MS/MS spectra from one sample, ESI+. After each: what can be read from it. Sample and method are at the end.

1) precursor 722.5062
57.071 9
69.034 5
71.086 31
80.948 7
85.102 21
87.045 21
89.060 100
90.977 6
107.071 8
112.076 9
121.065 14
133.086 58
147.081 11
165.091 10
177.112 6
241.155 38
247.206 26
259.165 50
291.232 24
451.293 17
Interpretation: [M+NH4]+ of C37H68O12; a weak lead is CCCCCCCCCc1ccc(OCCOCCOCCOCCOCCOCCOCCOCCOCCOCCOCCO)cc1 or something close to it. Likely class: Phenol ethers. tR 2.4 min.
Ranked candidates for C37H68O12 [M+NH4]+: CCCCCCCCCc1ccc(OCCOCCOCCOCCOCCOCCOCCOCCOCCOCCOCCO)cc1, p=0.37; CCCCCCC(C)(C)c1ccc(OCCOCCOCCOCCOCCOCCOCCOCCOCCOCCOCCO)cc1, p=0.11; CCC(C)CCC(CC)c1ccc(OCCOCCOCCOCCOCCOCCOCCOCCOCCOCCOCCO)cc1, p=0.06; something else, p=0.46
Peaks: m/z 451.293 C22H43O9+; m/z 291.232 C19H31O2+; m/z 247.206 C17H27O+; m/z 177.112 C8H17O4+; m/z 165.091 C10H13O2+; m/z 147.081 C10H11O+; m/z 133.086 C6H13O3+; m/z 121.065 C8H9O+; m/z 107.071 C4H11O3+; m/z 89.060 C4H9O2+; m/z 87.045 C4H7O2+; m/z 85.102 C6H13+; m/z 71.086 C5H11+; m/z 69.034 C4H5O+; m/z 57.071 C4H9+

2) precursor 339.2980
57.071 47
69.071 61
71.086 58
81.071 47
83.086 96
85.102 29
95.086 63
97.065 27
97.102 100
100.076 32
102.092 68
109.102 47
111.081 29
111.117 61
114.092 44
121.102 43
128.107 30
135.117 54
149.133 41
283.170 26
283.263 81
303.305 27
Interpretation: Low-mass fragments fit 135.117 C10H15+, 128.107 C7H14NO+, 121.102 C9H13+, 114.092 C6H12NO+, 111.117 C8H15+, 111.081 C7H11O+, 109.102 C8H13+, 102.092 C5H12NO+, 100.076 C5H10NO+, 97.102 C7H13+, 97.065 C6H9O+, 95.086 C7H11+, 85.102 C6H13+, 83.086 C6H11+, 81.071 C6H9+, 71.086 C5H11+, 69.071 C5H9+, 57.071 C4H9+. tR 4.5 min.

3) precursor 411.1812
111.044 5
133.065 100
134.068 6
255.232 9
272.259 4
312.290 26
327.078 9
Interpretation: Ranked ion formulas (unconfirmed): C24H27O6+, score 0.26. Low-mass fragments fit 111.044 C6H7O2+. tR 3.0 min.

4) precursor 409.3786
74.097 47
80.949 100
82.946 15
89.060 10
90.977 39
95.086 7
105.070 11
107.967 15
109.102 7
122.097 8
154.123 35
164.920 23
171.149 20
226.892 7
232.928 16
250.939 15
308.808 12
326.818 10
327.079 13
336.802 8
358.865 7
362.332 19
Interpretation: Low-mass fragments fit 122.097 C8H12N+, 109.102 C8H13+, 105.070 C8H9+, 95.086 C7H11+, 89.060 C4H9O2+, 74.097 C4H12N+. tR 4.5 min.

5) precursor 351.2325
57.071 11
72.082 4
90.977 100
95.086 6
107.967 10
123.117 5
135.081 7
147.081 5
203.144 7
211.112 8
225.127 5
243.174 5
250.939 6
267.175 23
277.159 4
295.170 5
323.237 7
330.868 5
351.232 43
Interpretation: Low-mass fragments fit 95.086 C7H11+, 57.071 C4H9+. tR 2.7 min.

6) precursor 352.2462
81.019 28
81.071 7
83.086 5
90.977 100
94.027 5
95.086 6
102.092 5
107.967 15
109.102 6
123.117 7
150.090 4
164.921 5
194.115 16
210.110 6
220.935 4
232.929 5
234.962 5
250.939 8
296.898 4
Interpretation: Low-mass fragments fit 109.102 C8H13+, 95.086 C7H11+, 81.071 C6H9+. tR 2.9 min.

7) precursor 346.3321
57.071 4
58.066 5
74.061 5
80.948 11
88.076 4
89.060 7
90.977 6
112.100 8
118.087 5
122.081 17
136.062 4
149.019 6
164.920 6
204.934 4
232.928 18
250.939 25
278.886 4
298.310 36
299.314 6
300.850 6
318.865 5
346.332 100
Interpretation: Best ion formula, uncertain: C20H44NO3+. tR 3.2 min.

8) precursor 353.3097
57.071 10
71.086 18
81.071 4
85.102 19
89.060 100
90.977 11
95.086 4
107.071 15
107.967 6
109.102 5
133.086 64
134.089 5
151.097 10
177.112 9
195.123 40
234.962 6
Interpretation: C18H42NO5+; most likely C18H38O5 as [M+NH4]+. No structure assigned. What was isolated is the M+1 isotope of that ion. tR 2.4 min.

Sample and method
Sample origin: Mus musculus
Acquired on: Q Exactive Plus
Treatment: acetamiprid
Material: cells
Strain: Neuro-2a
Study: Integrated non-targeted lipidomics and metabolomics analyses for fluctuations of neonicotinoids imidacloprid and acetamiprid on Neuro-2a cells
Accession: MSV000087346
